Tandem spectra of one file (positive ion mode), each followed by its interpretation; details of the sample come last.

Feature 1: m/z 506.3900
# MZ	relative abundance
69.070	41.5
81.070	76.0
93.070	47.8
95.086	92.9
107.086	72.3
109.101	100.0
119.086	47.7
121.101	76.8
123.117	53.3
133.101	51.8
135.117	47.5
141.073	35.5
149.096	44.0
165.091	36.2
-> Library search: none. No confident formula. Small ions: 135.117 C10H15+, 123.117 C9H15+, 119.086 C9H11+, 109.101 C8H13+, 107.086 C8H11+, 95.086 C7H11+, 93.070 C7H9+, 81.070 C6H9+, 69.070 C5H9+. RT 5.1 min.

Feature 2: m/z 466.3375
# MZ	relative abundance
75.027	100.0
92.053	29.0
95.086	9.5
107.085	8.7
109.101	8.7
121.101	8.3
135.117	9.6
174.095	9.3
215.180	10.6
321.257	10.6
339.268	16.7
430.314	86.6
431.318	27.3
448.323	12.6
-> C27H48NO3S+; most likely C27H47NO3S as [M+H]+. No structure assigned. Estimated probability 0.83. RT 5.1 min.
Annotated peaks: 75.027 = C3H7S+ | 92.053 = C3H10NS+ | 95.086 = C7H11+ | 107.085 = C8H11+ | 109.101 = C8H13+ | 135.117 = C10H15+ | 174.095 = C8H16NOS+ | 215.180 = C16H23+ | 321.257 = C24H33+ | 339.268 = C24H35O+ | 430.314 = C27H44NOS+ (loss of 2 H2O) | 448.323 = C27H46NO2S+ (loss of H2O)
Chance of each structure for C27H47NO3S [M+H]+: 16% CSCCNC(=O)CCC(C)C1CCC2C3CCC4CC(O)CCC4(C)C3CC(O)C12C | 11% CSCCNC(=O)CCC(C)C1CCC2C3C(O)CC4CC(O)CCC4(C)C3CCC12C | 3% CSCCNC(=O)CCC(C)C1CCC2C3CC(O)C4CC(O)CCC4(C)C3CCC12C (in silico) | 70% other

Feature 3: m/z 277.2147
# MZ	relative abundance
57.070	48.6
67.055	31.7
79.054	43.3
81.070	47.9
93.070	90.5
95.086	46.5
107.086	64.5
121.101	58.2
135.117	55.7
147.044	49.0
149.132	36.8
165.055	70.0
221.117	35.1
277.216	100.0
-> Tentative composition C16H30NaO2+. This ion alone may not settle the call. Estimated probability 0.85. RT 5.1 min.
Annotated peaks: 57.070 = C4H9+ | 67.055 = C5H7+ | 79.054 = C6H7+ | 81.070 = C6H9+ | 93.070 = C7H9+ | 95.086 = C7H11+ | 107.086 = C8H11+ | 135.117 = C10H15+ | 149.132 = C11H17+ | 277.216 = C16H30NaO2+ (precursor)

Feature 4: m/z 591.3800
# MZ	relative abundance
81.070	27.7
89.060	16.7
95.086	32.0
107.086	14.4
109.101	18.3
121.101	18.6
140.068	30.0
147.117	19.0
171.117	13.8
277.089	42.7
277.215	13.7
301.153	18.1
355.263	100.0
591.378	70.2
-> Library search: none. No confident formula. Small ions: 171.117 C13H15+, 147.117 C11H15+, 109.101 C8H13+, 107.086 C8H11+, 95.086 C7H11+, 89.060 C4H9O2+, 81.070 C6H9+. Often a marker: 89.060 (polyethylene glycol unit); isomers are possible. RT 5.1 min.

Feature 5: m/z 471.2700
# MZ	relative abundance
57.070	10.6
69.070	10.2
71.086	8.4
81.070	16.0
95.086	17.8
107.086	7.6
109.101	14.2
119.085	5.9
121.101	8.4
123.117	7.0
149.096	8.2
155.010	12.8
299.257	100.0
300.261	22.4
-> Probably LPG 15:0, C21H43O9P, as [M+H]+. Estimated probability 0.89. RT 5.1 min.
Annotated peaks: 57.070 = C4H9+ | 69.070 = C5H9+ | 71.086 = C5H11+ | 81.070 = C6H9+ | 95.086 = C7H11+ | 107.086 = C8H11+ | 109.101 = C8H13+ | 119.085 = C9H11+ | 123.117 = C9H15+ | 149.096 = C10H13O+ | 155.010 = C3H8O5P+ | 299.257 = C18H35O3+

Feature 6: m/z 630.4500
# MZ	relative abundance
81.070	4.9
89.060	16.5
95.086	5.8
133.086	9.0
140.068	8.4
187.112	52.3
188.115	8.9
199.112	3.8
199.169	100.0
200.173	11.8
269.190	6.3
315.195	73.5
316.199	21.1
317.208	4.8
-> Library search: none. No confident formula. Small ions: 95.086 C7H11+, 89.060 C4H9O2+. Often a marker: 89.060 (polyethylene glycol unit); isomers are possible. RT 5.1 min.

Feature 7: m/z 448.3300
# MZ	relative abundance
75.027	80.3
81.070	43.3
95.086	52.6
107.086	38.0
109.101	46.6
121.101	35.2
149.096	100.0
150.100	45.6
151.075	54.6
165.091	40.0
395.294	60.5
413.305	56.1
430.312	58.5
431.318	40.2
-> Tentative composition C23H46NO7+. This scan alone may not settle the call. Estimated probability 0.64. RT 5.1 min.
Annotated peaks: 81.070 = C6H9+ | 95.086 = C7H11+ | 107.086 = C8H11+ | 109.101 = C8H13+ | 149.096 = C10H13O+ | 151.075 = C9H11O2+ | 165.091 = C10H13O2+

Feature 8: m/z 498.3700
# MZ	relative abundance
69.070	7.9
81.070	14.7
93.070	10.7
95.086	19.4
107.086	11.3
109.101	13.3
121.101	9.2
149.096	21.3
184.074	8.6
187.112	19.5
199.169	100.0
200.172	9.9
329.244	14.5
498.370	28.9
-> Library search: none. Ranked ion formulas (unconfirmed): C28H53NO4P+ 0.16. Small ions: 109.101 C8H13+, 107.086 C8H11+, 95.086 C7H11+, 93.070 C7H9+, 81.070 C6H9+, 69.070 C5H9+. RT 5.1 min.

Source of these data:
Organism: Rattus norvegicus
Instrument: Q Exactive
Preparation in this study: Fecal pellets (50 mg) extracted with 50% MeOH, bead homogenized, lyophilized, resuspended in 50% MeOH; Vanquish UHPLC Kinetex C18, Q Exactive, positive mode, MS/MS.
Sample metadata: material: feces
Study: ONR RatStudy
